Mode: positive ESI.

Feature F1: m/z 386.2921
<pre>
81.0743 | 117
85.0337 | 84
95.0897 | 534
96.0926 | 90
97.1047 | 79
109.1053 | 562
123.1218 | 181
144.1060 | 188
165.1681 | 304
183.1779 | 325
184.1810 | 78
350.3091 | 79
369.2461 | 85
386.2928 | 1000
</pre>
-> Tentative composition C21H40NO5+. Another ion of the same compound would help confirm this. Much of the strong signal is not assigned to this ion. RT 5.5 min.

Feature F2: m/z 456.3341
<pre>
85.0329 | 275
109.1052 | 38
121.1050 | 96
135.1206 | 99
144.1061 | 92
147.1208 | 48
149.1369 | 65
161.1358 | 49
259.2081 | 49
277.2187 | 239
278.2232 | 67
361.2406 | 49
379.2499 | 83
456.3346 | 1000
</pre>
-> Tentative composition C25H46NO6+. RT 5.6 min.

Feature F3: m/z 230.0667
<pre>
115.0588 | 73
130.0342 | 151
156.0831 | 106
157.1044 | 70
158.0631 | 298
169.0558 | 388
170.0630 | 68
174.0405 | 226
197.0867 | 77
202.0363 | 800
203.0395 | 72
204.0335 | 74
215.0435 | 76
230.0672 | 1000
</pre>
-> Neutral losses: C2H4 to 202.0363. RT 5.6 min.

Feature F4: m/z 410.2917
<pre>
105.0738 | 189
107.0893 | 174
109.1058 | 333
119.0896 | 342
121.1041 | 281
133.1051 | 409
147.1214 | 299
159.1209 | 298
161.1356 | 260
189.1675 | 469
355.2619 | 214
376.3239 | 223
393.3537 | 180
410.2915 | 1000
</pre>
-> Tentative composition C23H40NO5+. This scan alone may not settle the call. Much of the strong signal is not assigned to this ion. RT 5.6 min.

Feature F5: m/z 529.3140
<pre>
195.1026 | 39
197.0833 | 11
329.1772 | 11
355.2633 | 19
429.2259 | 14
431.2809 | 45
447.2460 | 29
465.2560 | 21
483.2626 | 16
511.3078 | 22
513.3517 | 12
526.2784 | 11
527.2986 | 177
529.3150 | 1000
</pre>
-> Tentative composition C29H46NaO7+. This scan alone may not settle the call. RT 5.7 min.

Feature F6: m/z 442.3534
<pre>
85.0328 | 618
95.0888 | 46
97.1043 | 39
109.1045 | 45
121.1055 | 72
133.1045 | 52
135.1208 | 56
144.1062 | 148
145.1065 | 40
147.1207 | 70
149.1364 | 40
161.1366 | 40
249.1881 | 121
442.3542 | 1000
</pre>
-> Tentative composition C25H48NO5+. This scan alone may not settle the call. RT 5.7 min.

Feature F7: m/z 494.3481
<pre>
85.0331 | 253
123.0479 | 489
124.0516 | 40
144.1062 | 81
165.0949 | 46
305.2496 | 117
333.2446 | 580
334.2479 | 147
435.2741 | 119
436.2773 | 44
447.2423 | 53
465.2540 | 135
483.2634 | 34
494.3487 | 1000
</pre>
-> Tentative composition C28H48NO6+. This scan alone may not settle the call. RT 5.7 min.

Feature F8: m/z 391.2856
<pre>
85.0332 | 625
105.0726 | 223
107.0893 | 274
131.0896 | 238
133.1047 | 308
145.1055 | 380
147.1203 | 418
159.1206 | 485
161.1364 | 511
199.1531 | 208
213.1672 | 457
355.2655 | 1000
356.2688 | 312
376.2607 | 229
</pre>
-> Composition C24H39O4+; not identified further. This scan alone may not settle the call. Much of the strong signal is not assigned to this ion. RT 5.7 min.

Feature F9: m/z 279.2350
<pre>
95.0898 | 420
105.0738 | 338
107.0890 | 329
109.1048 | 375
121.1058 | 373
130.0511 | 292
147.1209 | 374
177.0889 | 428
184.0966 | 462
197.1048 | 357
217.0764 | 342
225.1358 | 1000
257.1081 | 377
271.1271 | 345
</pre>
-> Tentative composition C18H31O2+. Another ion of the same compound would help confirm this. Much of the strong signal is not assigned to this ion. RT 5.7 min.

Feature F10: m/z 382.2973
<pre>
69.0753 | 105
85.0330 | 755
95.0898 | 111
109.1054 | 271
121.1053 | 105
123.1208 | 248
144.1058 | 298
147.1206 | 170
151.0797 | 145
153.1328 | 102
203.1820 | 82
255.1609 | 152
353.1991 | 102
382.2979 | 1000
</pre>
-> Tentative composition C22H40NO4+. This scan alone may not settle the call. Much of the strong signal is not assigned to this ion. RT 5.8 min.

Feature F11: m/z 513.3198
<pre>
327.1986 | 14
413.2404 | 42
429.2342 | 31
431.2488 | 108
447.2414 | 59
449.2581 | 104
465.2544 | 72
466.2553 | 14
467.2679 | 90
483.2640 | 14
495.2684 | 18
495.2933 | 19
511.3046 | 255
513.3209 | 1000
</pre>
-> Tentative composition C29H46NaO6+. This scan alone may not settle the call. RT 5.8 min.

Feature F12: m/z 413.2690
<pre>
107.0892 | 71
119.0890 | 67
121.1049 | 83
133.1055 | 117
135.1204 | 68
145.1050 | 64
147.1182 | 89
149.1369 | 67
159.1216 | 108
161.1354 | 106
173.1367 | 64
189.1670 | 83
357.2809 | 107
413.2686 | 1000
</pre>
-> Composition C24H38NaO4+; not identified further. RT 5.8 min.

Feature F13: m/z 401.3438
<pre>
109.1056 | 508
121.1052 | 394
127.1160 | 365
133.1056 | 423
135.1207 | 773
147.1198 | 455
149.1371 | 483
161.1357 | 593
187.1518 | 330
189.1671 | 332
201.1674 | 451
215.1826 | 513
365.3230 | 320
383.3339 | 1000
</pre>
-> Composition C27H45O2+; not identified further. Much of the strong signal is not assigned to this ion. RT 5.9 min.

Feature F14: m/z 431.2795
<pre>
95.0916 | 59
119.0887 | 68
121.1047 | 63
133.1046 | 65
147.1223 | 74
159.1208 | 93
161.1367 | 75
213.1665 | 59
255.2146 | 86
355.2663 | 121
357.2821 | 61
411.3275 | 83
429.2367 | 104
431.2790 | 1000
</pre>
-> Tentative composition C24H40NaO5+. RT 5.9 min.

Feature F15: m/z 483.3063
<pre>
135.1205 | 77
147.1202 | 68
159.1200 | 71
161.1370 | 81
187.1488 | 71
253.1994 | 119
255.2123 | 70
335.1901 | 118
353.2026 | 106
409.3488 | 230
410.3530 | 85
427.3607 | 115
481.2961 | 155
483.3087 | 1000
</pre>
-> Not annotated. RT 5.9 min.

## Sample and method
Species: Mus musculus
Mass spectrometer: impact
Preparation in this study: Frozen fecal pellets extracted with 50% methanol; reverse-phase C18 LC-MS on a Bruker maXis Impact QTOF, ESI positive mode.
Time: day 14 post-infection
Latitude and longitude as deposited: 32.84 N, 117.26 W
Method: LC-MS C18 positive ESI, maXis Impact
Material: feces
Extract: 50% methanol
Treatment: Trypanosoma cruzi infection (CL+Luc)
Infection phase: post
Health: Chagas disease (infected)
Keywords: Chagas, fecal, Trypanosoma cruzi
